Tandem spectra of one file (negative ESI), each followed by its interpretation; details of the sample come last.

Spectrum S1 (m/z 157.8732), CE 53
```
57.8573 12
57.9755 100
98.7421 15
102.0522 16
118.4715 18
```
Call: Likely inorganic or metal-containing ion. A better scan would help confirm this. Confidence 0.78. Observed at 21.9 min.

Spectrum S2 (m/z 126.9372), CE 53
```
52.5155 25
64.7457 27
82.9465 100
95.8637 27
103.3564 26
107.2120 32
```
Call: Likely inorganic or metal-containing ion. A better scan would help confirm this. Confidence 0.78. Observed at 22.0 min.

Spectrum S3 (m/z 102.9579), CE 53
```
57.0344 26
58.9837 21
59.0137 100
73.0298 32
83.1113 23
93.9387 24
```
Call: No confident match or formula. The spectrum may be mixed. Observed at 22.1 min.

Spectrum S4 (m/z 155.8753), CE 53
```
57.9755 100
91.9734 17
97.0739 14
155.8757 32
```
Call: Likely inorganic or metal-containing ion. A better scan would help confirm this. Confidence 0.78. Observed at 22.1 min.

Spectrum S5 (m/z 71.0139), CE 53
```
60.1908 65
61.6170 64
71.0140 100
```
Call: Tentative composition C3H3O2-. Another ion of the same compound would help confirm this. Some main peaks are unassigned, so the spectrum may be mixed. Observed at 22.1 min.

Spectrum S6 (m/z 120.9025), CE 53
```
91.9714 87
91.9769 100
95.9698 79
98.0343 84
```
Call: Likely inorganic or metal-containing ion. Confidence 0.65. The spectrum may be mixed. Observed at 22.2 min.

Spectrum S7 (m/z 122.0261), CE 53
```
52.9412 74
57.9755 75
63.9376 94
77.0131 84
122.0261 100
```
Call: Likely inorganic or metal-containing ion. Confidence 0.65. Observed at 22.3 min.

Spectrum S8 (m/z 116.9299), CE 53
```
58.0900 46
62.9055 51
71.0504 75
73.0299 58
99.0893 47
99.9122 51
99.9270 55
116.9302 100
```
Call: Likely inorganic or metal-containing ion. A better scan would help confirm this. Confidence 0.78. The spectrum may be mixed. Observed at 22.3 min.

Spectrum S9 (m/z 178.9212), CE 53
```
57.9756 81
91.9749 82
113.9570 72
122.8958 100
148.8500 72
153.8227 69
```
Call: Likely inorganic or metal-containing ion. Confidence 0.65. Observed at 22.4 min.

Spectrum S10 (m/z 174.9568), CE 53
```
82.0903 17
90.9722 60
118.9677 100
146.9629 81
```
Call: Reads as calcium adduct ion (CaC3H3O6-). Confidence 0.89. Observed at 22.4 min.

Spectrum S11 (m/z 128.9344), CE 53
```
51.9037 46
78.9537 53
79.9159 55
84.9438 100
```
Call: Likely inorganic or metal-containing ion. Confidence 0.65. The spectrum may be mixed. Observed at 22.4 min.

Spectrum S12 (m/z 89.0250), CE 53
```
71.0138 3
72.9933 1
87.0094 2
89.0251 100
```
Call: C3H5O3-; most likely C3H6O3 as [M-H]-. No structure assigned. Confidence 0.84. Observed at 22.5 min.
Peaks:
- 71.0138 C3H3O2- loss of H2O
- 72.9933 C2HO3- loss of CH4
- 89.0251 C3H5O3- precursor
Structure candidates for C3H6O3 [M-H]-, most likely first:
- 17% Lactic acid, CC(O)C(=O)O
- 8% 1,1-dihydroxypropan-2-one, CC(=O)C(O)O
- 6% Dihydroxyacetone, O=C(CO)CO
- 5% prop-2-ene-1,1,2-triol, C=C(O)C(O)O
- 4% 3,3-dihydroxypropanal, O=CCC(O)O
- 60% something else

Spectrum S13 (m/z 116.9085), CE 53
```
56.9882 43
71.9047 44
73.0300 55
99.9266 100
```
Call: Likely inorganic or metal-containing ion. Confidence 0.65. Observed at 22.5 min.

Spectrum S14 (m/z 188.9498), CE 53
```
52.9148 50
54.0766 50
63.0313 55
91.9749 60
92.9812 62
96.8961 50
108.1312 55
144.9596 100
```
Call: Likely inorganic or metal-containing ion. Confidence 0.65. Observed at 22.5 min.

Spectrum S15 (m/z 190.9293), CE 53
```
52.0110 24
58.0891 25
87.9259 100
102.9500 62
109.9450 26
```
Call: Likely inorganic or metal-containing ion. Confidence 0.65. Observed at 22.5 min.

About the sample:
Source: Rattus norvegicus
MS platform: Thermo Q Exactive Orbitrap
Sample metadata: time: 3 weeks treatment; health: chronic social isolation (depression model); material: serum; treatment: vehicle (saline); chromatography: HILIC; SeQuant ZIC-HILIC (150 x 2.1mm,5um); group: Chronic social isolation
Dataset: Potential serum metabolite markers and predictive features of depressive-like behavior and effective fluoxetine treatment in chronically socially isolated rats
